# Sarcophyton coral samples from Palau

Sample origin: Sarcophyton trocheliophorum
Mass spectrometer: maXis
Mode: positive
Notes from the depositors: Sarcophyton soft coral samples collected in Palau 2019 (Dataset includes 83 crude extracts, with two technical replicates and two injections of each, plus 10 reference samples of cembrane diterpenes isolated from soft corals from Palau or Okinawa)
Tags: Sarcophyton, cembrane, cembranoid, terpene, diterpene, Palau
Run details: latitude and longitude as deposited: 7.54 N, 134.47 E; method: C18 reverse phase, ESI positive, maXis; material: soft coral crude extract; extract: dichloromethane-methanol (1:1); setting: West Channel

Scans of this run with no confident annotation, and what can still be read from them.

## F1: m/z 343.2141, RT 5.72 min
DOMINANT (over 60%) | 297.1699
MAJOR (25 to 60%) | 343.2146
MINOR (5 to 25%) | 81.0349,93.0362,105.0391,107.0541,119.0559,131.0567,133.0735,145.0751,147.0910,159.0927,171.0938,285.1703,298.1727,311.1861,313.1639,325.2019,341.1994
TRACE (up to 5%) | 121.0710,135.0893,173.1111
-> Mass differences fit CH4O to 311.1861. Ranked ion formulas (unconfirmed): C19H27N4O2+ (38% of fragment height).

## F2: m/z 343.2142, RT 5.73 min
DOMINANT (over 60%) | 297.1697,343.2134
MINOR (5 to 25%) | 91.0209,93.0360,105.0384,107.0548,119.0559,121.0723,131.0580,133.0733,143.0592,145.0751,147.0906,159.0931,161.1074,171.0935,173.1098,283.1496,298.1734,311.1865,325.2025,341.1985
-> Mass differences fit H2O to 325.2025, CH4O to 311.1865.

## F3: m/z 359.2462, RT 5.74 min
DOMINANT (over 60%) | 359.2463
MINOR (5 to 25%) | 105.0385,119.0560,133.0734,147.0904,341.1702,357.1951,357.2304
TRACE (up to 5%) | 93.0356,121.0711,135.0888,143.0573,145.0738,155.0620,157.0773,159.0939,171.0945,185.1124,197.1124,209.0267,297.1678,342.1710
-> No annotation.

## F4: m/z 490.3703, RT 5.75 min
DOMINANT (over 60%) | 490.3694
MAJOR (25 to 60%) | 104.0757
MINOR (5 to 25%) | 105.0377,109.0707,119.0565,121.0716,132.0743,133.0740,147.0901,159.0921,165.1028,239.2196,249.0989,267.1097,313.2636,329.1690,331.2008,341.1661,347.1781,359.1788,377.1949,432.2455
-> Small ions: 165.1028 C9H13N2O+.

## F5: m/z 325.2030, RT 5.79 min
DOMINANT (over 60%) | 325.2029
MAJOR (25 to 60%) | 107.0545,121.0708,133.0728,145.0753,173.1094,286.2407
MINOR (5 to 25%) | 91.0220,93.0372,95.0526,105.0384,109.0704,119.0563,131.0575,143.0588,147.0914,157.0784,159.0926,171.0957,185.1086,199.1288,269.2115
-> Unknown.

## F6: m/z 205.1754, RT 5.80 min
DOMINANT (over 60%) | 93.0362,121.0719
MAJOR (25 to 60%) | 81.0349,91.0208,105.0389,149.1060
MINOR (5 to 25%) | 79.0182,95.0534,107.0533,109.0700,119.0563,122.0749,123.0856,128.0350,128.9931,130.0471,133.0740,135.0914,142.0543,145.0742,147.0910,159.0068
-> Unknown.

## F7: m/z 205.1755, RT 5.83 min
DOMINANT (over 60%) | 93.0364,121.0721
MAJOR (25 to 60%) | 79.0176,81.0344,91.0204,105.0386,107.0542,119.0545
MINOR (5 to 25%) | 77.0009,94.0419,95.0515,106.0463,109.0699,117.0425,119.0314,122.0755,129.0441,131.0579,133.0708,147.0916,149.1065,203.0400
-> Unassigned.

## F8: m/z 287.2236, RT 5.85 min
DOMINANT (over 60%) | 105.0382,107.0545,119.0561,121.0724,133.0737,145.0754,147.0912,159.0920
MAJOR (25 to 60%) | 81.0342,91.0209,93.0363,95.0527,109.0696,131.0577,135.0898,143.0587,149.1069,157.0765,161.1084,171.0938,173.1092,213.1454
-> Small ions: 157.0765 C10H9N2+, 149.1069 C9H13N2+.

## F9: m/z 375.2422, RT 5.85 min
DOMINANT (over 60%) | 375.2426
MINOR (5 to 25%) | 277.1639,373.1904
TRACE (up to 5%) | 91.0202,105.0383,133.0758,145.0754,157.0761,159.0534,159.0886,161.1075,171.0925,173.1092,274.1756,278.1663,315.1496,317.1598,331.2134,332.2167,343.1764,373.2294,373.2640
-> Small ions: 157.0761 C10H9N2+, 145.0754 C9H9N2+.

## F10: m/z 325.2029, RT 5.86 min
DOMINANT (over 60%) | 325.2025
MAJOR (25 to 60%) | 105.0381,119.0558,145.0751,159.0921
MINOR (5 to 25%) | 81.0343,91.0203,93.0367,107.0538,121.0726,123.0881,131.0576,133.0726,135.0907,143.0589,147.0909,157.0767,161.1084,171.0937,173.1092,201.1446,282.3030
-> Unknown.

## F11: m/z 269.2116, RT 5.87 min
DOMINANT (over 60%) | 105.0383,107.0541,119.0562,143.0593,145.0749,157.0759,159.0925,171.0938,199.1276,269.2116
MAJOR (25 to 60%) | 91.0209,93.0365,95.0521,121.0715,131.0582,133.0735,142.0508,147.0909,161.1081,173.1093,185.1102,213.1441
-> No annotation.

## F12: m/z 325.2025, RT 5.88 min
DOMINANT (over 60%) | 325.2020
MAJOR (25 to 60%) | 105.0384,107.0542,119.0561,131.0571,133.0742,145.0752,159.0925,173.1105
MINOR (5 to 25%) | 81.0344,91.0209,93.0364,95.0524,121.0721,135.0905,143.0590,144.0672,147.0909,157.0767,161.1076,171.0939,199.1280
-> Not annotated.

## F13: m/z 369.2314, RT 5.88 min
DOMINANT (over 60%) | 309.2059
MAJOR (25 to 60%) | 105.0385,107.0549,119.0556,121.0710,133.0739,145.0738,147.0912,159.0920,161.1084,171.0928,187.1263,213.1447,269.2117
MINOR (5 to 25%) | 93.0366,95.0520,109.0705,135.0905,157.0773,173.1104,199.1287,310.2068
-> Unknown.

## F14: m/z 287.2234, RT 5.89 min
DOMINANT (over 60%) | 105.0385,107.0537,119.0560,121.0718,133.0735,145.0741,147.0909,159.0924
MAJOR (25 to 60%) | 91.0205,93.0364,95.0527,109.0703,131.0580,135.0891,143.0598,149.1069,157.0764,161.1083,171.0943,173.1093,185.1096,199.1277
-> Small ions: 157.0764 C10H9N2+, 149.1069 C9H13N2+.

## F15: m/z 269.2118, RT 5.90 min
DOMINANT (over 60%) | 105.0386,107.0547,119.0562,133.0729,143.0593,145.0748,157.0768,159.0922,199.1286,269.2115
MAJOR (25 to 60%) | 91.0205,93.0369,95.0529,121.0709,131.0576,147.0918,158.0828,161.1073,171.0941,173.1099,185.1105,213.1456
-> Unknown.

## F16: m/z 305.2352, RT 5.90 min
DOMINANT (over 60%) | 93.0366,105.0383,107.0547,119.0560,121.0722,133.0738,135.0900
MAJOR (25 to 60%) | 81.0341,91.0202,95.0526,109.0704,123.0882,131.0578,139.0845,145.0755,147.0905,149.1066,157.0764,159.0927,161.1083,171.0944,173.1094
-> Unknown.

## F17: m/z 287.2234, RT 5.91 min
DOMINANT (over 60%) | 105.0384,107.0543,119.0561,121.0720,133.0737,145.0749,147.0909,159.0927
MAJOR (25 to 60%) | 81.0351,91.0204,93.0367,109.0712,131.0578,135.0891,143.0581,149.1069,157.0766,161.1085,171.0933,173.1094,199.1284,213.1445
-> Small ions: 149.1069 C9H13N2+.

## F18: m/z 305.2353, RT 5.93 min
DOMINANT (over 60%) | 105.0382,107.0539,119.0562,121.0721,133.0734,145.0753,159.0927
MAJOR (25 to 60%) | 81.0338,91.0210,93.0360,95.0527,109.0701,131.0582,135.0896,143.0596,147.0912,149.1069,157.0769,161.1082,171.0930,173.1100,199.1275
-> Small ions: 81.0338 C5H5O+.

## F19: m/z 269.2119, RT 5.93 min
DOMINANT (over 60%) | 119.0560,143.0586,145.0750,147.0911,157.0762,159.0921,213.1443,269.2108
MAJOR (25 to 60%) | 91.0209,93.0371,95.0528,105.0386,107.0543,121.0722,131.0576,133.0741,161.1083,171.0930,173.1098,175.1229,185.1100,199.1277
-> No confident match or formula.

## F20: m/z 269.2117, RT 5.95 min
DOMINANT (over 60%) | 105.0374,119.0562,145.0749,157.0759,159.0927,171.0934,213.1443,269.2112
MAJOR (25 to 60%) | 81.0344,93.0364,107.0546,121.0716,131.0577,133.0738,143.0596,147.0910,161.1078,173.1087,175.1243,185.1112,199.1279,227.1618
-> No confident match or formula.

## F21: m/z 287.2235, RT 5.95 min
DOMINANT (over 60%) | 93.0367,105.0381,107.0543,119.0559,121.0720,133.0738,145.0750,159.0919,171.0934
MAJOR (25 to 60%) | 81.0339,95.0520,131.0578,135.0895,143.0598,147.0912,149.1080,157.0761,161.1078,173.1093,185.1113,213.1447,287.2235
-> Small ions: 157.0761 C10H9N2+, 81.0339 C5H5O+.

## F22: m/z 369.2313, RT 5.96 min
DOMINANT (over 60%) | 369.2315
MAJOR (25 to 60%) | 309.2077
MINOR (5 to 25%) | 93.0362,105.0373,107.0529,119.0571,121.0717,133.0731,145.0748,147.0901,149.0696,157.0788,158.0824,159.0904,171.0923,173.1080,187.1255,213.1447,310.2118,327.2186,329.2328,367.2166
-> Small ions: 171.0923 C11H11N2+.
